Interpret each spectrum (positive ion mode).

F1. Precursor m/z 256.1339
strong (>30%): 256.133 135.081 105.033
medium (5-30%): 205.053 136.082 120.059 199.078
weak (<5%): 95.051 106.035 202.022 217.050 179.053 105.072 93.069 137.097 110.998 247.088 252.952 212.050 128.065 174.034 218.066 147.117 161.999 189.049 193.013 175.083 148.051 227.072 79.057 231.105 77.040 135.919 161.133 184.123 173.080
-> The ion is C16H18NO2+. A better scan would help confirm this. (p = 0.95). Elutes at 279 s.
Peaks: 256.133 precursor | 135.081 C9H11O+ | 105.033 C7H5O+

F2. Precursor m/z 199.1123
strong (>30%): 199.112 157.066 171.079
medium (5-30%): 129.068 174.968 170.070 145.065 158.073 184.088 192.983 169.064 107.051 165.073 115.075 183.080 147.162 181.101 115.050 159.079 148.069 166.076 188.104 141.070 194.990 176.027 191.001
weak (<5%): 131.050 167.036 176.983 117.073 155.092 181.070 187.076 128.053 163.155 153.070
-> The ion is C14H15O+. A better scan would help confirm this. Elutes at 276 s.

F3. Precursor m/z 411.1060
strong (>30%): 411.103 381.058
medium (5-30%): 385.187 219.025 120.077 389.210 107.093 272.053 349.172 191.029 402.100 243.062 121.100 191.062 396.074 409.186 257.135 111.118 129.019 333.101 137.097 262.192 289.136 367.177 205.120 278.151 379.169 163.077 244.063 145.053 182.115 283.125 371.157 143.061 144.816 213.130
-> Small ions: 143.061 C9H7N2+, 137.097 C9H13O+, 129.019 C5H5O4+. No confident formula. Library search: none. Elutes at 276 s.

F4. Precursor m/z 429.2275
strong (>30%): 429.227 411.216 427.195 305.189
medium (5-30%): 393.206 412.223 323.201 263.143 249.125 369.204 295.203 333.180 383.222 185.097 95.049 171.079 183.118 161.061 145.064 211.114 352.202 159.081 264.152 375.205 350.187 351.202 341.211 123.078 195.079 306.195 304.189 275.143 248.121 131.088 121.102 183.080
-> Best ion formula, uncertain: C25H33O6+. A better scan would help confirm this. Elutes at 279 s.

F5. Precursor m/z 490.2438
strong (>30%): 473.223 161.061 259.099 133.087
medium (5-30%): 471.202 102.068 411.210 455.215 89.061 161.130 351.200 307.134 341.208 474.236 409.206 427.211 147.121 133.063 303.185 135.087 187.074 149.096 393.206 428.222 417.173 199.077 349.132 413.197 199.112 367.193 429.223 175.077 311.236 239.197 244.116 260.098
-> Best ion formula, uncertain: C26H36NO8+. Elutes at 281 s.

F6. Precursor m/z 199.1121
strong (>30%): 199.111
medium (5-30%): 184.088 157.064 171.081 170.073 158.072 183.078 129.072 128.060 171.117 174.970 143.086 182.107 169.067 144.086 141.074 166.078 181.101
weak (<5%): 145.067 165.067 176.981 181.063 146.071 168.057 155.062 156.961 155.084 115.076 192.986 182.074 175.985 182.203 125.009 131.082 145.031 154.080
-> The ion is C14H15O+. A better scan would help confirm this. Elutes at 277 s.

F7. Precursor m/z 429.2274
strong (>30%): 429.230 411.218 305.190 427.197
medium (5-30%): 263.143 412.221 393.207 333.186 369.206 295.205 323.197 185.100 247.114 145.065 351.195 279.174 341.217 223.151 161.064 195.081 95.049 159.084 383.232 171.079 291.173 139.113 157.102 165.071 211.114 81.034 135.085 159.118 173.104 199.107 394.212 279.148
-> Best ion formula, uncertain: C25H33O6+. A better scan would help confirm this. (p = 0.81). Elutes at 280 s.
Peaks: 429.230 precursor | 411.218 C25H31O5+ | 393.207 C25H29O4+ | 369.206 C23H29O4+ | 351.195 C23H27O3+ | 333.186 C23H25O2+ | 305.190 C22H25O+ | 263.143 C19H19O+ | 195.081 C14H11O+ | 165.071 C13H9+ | 159.118 C12H15+ | 157.102 C12H13+ | 145.065 C10H9O+ | 139.113 C9H15O+ | 95.049 C6H7O+ | 81.034 C5H5O+

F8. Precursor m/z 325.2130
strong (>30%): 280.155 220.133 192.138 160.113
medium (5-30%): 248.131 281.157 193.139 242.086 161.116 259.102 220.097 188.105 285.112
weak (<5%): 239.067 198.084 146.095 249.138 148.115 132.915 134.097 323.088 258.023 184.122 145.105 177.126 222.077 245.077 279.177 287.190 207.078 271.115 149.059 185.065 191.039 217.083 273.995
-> Neutral losses: C2H7N to 280.155. Small ions: 160.113 C11H14N+. Formula candidates: C17H29N2O4+ (score 0.44, explains 49%). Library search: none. Elutes at 269 s.

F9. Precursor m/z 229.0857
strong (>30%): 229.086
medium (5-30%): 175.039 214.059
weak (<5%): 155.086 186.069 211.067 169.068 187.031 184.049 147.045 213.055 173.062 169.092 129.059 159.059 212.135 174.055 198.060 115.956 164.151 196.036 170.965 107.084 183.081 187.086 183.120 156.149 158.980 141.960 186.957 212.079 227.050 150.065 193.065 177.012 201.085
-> Best ion formula, uncertain: C14H13O3+. Elutes at 265 s.

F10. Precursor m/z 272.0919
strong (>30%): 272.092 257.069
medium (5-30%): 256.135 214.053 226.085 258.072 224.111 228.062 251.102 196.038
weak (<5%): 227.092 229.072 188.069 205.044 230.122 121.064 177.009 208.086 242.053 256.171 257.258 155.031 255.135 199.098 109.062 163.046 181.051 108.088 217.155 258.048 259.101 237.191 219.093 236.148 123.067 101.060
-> Best ion formula, uncertain: C15H14NO4+. (p = 0.60). Elutes at 264 s.
Peaks: 272.092 precursor | 257.069 C14H11NO4+•

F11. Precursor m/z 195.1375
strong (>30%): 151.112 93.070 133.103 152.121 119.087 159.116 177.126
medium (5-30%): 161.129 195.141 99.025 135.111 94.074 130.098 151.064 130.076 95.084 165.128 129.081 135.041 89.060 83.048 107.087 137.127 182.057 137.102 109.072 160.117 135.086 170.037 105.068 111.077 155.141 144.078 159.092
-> The ion is C12H19O2+. A better scan would help confirm this. Elutes at 260 s.

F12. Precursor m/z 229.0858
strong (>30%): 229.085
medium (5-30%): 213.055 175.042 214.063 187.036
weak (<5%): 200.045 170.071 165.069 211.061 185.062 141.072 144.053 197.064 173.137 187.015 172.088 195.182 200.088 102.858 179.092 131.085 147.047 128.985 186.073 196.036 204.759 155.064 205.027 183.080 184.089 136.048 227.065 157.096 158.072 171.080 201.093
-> Best ion formula, uncertain: C14H13O3+. Elutes at 266 s.

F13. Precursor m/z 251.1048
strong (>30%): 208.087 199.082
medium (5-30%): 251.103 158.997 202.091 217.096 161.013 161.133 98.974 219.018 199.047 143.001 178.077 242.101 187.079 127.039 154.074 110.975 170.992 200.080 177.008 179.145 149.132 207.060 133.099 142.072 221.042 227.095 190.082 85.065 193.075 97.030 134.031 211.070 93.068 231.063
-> Small ions: 127.039 C6H7O3+, 85.065 C5H9O+. No confident formula. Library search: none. Elutes at 262 s.

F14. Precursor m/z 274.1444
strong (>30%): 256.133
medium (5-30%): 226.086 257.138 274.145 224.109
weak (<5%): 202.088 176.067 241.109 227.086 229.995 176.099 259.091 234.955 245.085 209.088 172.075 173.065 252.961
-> The ion is C16H20NO3+. A better scan would help confirm this. Elutes at 267 s.

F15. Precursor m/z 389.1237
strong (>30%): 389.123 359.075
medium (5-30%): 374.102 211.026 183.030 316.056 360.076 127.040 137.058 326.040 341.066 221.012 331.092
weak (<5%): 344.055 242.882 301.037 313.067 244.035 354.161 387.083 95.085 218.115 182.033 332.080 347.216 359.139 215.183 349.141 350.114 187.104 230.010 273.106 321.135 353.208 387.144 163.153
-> Ion C20H21O8+, likely [M+H]+ of C20H20O8; structure open. Elutes at 277 s.

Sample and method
Species: Citrus sinensis
Acquired on: maXis 4G
Preparation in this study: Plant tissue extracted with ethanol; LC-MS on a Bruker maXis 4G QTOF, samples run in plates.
Material: Budwood
Genotype: rootstock: Cleopatra Mandarin
Strain: Temple
Hlb disease rating: 4
Data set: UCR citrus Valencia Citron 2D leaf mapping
